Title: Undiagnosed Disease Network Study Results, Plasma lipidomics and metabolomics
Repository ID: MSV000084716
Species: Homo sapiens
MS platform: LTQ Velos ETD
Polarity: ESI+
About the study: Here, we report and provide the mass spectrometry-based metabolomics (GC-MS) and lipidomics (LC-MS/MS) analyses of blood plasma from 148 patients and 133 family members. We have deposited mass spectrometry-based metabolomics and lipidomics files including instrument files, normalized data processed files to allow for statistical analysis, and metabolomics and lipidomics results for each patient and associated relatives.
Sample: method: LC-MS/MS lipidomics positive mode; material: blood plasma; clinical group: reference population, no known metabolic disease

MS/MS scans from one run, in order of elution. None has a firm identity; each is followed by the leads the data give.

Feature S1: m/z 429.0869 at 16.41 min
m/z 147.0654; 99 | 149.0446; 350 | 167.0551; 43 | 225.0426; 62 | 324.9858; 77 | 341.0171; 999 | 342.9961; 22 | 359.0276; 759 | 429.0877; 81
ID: Reads as siloxane background ion. Estimated probability 0.95.

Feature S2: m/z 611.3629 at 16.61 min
m/z 443.1761; 128 [C28H28O3P+] | 499.2387; 999 [C32H36O3P+] | 555.3015; 237 [C36H44O3P+ (C4H8 lost)]
ID: Tentative composition C40H52O3P+. Estimated probability 0.66.
Chance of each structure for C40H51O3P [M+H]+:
CC(C)(C)c1ccc(OP(Oc2ccc(-c3ccccc3)cc2)Oc2ccc(C(C)(C)C)cc2C(C)(C)C)c(C(C)(C)C)c1 (in silico) 10%
not listed 90%

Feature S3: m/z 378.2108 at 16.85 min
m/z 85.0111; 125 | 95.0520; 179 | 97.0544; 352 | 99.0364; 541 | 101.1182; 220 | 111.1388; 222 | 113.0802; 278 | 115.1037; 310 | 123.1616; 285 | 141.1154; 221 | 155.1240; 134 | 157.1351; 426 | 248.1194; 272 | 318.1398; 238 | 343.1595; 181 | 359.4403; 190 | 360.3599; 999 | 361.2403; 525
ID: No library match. No confident formula.

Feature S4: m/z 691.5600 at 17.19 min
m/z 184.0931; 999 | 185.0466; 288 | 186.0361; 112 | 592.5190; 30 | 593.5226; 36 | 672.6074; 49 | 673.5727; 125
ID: Reads as inorganic or metal-containing ion. A better scan would help confirm this. Estimated probability 0.77.

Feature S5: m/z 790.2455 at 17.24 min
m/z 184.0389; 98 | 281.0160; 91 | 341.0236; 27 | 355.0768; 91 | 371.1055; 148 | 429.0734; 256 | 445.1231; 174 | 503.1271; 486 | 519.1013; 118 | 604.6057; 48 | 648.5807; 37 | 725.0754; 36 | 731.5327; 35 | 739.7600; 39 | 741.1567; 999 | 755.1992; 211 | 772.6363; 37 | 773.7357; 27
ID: Reads as siloxane background ion. A better scan would help confirm this. Estimated probability 0.93.

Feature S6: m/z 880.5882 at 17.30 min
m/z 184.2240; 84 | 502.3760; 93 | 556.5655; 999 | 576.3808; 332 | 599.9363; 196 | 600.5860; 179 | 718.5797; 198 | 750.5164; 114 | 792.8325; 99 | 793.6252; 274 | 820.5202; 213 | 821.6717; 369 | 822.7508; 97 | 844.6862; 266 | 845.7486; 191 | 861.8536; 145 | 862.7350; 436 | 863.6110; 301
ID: Tentative composition C45H87NO13P+. A better scan would help confirm this.

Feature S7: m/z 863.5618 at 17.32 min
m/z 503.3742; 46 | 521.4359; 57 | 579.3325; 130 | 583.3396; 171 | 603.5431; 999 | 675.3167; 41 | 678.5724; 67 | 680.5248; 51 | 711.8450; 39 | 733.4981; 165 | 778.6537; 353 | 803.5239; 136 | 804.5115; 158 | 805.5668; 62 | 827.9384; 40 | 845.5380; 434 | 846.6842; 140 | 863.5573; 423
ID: Tentative composition C45H84O13P+. A better scan would help confirm this.

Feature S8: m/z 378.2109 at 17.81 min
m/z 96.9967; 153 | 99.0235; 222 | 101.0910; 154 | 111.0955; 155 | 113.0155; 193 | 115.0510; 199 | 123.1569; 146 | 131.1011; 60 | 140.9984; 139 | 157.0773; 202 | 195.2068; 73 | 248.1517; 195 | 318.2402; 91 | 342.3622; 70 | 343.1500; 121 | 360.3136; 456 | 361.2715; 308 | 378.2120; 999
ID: Tentative composition C17H32NO8+. A better scan would help confirm this.

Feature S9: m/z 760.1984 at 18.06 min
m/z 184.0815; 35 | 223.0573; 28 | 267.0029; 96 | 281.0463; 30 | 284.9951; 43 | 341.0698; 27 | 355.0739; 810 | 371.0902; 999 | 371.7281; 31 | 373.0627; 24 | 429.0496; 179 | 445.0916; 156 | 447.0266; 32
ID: Reads as siloxane background ion. A better scan would help confirm this. Estimated probability 0.93.

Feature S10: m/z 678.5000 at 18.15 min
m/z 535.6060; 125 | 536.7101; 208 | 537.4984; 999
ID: Reads as inorganic or metal-containing ion. A better scan would help confirm this. Estimated probability 0.71.

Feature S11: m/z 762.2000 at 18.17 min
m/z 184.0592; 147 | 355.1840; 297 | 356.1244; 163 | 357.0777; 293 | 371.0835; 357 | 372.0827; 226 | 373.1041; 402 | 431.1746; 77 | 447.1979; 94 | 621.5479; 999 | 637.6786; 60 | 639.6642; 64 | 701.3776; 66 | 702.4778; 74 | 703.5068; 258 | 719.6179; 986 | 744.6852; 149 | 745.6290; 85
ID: Reads as siloxane background ion. A better scan would help confirm this. Estimated probability 0.92.

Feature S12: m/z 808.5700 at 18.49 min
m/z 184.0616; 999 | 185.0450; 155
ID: Tentative composition C46H81NO8P+. The selected precursor is its M+2 isotope peak.

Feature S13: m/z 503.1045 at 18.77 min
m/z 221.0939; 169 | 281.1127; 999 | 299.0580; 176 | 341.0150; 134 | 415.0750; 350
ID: Reads as siloxane background ion. A better scan would help confirm this. Estimated probability 0.93.

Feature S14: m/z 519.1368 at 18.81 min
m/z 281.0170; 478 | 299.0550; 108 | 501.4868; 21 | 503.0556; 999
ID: Reads as siloxane background ion. A better scan would help confirm this. Estimated probability 0.93.

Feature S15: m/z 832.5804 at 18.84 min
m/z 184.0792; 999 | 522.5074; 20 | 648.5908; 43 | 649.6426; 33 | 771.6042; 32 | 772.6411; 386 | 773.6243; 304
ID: Tentative composition C48H83NO8P+. A better scan would help confirm this. Much of the strong signal is not assigned to this ion.
